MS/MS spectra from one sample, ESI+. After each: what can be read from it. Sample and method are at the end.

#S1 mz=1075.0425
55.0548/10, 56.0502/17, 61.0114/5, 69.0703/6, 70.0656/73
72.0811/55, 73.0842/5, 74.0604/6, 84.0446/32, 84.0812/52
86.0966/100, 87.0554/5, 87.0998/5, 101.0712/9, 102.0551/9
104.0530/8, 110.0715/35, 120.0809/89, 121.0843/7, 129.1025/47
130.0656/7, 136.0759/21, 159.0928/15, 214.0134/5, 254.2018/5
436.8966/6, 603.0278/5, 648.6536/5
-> By mass alone: 136.0759 C8H10NO+, 130.0656 C9H8N+, 129.1025 C6H13N2O+, 120.0809 C8H10N+, 110.0715 C5H8N3+, 102.0551 C4H8NO2+, 101.0712 C4H9N2O+, 87.0554 C3H7N2O+, 86.0966 C5H12N+, 84.0812 C5H10N+, 84.0446 C4H6NO+, 74.0604 C3H8NO+, 72.0811 C4H10N+, 70.0656 C4H8N+, 69.0703 C5H9+, 56.0502 C3H6N+, 55.0548 C4H7+. Possible markers: 136.0759 (tyrosine immonium), 120.0809 (phenylalanine immonium), 110.0715 (histidine immonium). It comes off at 5.7 min.

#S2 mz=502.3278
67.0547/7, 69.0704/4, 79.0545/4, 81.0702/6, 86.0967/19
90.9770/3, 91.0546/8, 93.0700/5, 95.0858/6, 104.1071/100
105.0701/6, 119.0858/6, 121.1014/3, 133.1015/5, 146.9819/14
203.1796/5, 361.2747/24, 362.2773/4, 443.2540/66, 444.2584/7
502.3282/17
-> C24H50NNaO6P+; most likely C24H50NO6P as [M+Na]+. No structure assigned. Class: Glycerophospholipids. Estimated probability 0.98. It comes off at 5.9 min.
Peaks: 502.3282 precursor | 443.2540 C21H41NaO6P+ | 361.2747 C23H37O3+ | 203.1796 C15H23+ | 146.9819 C2H5NaO4P+ | 133.1015 C10H13+ | 119.0858 C9H11+ | 105.0701 C8H9+ | 104.1071 C5H14NO+ | 95.0858 C7H11+ | 93.0700 C7H9+ | 91.0546 C7H7+ | 86.0967 C5H12N+ | 81.0702 C6H9+ | 79.0545 C6H7+ | 69.0704 C5H9+ | 67.0547 C5H7+

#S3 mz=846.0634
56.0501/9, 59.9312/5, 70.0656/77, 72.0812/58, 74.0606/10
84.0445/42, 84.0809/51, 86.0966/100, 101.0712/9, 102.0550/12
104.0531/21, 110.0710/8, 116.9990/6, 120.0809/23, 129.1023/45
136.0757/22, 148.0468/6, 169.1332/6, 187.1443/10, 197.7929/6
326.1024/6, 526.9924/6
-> By mass alone: 136.0757 C8H10NO+, 129.1023 C6H13N2O+, 120.0809 C8H10N+, 110.0710 C5H8N3+, 102.0550 C4H8NO2+, 101.0712 C4H9N2O+, 86.0966 C5H12N+, 84.0809 C5H10N+, 84.0445 C4H6NO+, 74.0606 C3H8NO+, 72.0812 C4H10N+, 70.0656 C4H8N+, 56.0501 C3H6N+. Possible markers: 136.0757 (tyrosine immonium), 120.0809 (phenylalanine immonium), 86.0966 (leucine or isoleucine immonium). It comes off at 5.9 min.

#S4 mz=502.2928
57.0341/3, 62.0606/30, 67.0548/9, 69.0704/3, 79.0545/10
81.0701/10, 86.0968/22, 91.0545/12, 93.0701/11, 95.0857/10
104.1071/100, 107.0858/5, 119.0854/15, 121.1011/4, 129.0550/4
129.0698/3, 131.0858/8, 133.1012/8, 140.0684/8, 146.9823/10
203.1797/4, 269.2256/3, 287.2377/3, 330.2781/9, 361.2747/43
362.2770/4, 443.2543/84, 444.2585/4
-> A weak lead: LPE 20:4, C25H44NO7P, [M+H]+. Estimated probability 0.67. It comes off at 6.0 min.
Peaks: 443.2543 C23H40O6P+ | 361.2747 C23H37O3+ | 330.2781 C22H36NO+ | 203.1797 C15H23+ | 133.1012 C10H13+ | 131.0858 C10H11+ | 129.0550 C6H9O3+ | 121.1011 C9H13+ | 119.0854 C9H11+ | 107.0858 C8H11+ | 104.1071 C5H14NO+ | 95.0857 C7H11+ | 93.0701 C7H9+ | 91.0545 C7H7+ | 86.0968 C5H12N+ | 81.0701 C6H9+ | 79.0545 C6H7+ | 67.0548 C5H7+ | 62.0606 C2H8NO+

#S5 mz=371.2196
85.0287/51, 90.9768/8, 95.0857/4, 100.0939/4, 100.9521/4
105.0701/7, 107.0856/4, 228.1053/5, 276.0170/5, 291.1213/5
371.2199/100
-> C21H32NaO4+; most likely C21H32O4 as [M+Na]+. No structure assigned. Estimated probability 0.77. It comes off at 6.1 min.
Structure candidates for C21H32O4 [M+Na]+, most likely first: Alfadolone, CC12CC(=O)C3C(CCC4CC(O)CCC43C)C1CCC2C(=O)CO: 49% | CC(=O)C1(O)CCC2C3CCC4CC(O)CCC4(C)C3C(=O)CC21C: 16% | CC(=O)C1(O)CCC2C3CC(O)C4CC(=O)CCC4(C)C3CCC21C: 6% | other: 29%
Peaks: 371.2199 precursor | 107.0856 C8H11+ | 105.0701 C8H9+ | 95.0857 C7H11+ | 85.0287 C4H5O2+

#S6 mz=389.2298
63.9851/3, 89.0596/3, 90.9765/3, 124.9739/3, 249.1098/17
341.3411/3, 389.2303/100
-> Best ion formula, uncertain: C21H34NaO5+. Estimated probability 0.82. It comes off at 6.1 min.
Peaks: 389.2303 precursor | 249.1098 C12H18NaO4+

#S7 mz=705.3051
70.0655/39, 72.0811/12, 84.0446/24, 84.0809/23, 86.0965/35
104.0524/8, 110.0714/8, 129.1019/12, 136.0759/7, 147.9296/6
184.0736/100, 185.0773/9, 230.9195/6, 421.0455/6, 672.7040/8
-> By mass alone: 136.0759 C8H10NO+, 110.0714 C5H8N3+, 86.0965 C5H12N+, 84.0809 C5H10N+, 84.0446 C4H6NO+, 72.0811 C4H10N+, 70.0655 C4H8N+. Possible markers: 84.0809 (lysine or pipecolate immonium), 84.0446 (glutamate or glutamine fragment), 70.0655 (proline immonium). It comes off at 6.1 min.

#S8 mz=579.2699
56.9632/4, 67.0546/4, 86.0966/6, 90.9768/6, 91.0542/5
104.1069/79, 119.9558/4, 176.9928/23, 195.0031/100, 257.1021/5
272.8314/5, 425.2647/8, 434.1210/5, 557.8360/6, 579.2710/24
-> A weak lead: LPG 22:6, C28H45O9P, [M+Na]+. Another ion of the same compound would help confirm this. Estimated probability 0.59. It comes off at 6.2 min.
Peaks: 579.2710 precursor | 257.1021 C12H17O6+ | 195.0031 C3H9NaO6P+ | 176.9928 C3H7NaO5P+ | 91.0542 C7H7+ | 67.0546 C5H7+

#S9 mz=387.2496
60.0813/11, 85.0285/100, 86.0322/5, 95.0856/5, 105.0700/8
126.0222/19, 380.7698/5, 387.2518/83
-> Best ion formula, uncertain: C22H36NaO4+. Another ion of the same compound would help confirm this. Estimated probability 0.69. It comes off at 6.4 min.
Peaks: 387.2518 precursor | 105.0700 C8H9+ | 95.0856 C7H11+ | 85.0285 C4H5O2+

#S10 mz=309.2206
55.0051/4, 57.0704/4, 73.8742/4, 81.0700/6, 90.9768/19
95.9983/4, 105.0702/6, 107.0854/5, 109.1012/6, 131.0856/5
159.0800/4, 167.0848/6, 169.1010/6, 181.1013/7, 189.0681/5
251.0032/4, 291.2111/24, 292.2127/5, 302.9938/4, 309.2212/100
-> Mass differences fit H2O to 291.2111. By mass alone: 169.1010 C13H13+, 131.0856 C10H11+, 109.1012 C8H13+, 107.0854 C8H11+, 105.0702 C8H9+, 81.0700 C6H9+, 57.0704 C4H9+. It comes off at 6.5 min.

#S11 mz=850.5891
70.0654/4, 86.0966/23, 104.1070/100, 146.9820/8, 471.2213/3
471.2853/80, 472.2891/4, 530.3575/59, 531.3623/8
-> By mass alone: 104.1070 C5H14NO+, 86.0966 C5H12N+. Possible markers: 104.1070 (choline), 86.0966 (leucine or isoleucine immonium). It comes off at 6.5 min.

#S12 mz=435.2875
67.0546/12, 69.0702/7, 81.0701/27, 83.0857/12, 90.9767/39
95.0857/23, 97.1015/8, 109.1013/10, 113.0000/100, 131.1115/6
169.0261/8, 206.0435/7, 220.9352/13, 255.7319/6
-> Best ion formula, uncertain: C22H44O6P+. Estimated probability 0.54. It comes off at 7.0 min.
Structure candidates for C22H43O6P [M+H]+, most likely first: CCCCCC=CCC=CCCCCCCCCOCC(O)COP(=O)(O)OC (in silico): 20% | other: 80%
Peaks: 169.0261 C4H10O5P+ | 113.0000 CH6O4P+ | 109.1013 C8H13+ | 97.1015 C7H13+ | 95.0857 C7H11+ | 83.0857 C6H11+ | 81.0701 C6H9+ | 69.0702 C5H9+ | 67.0546 C5H7+
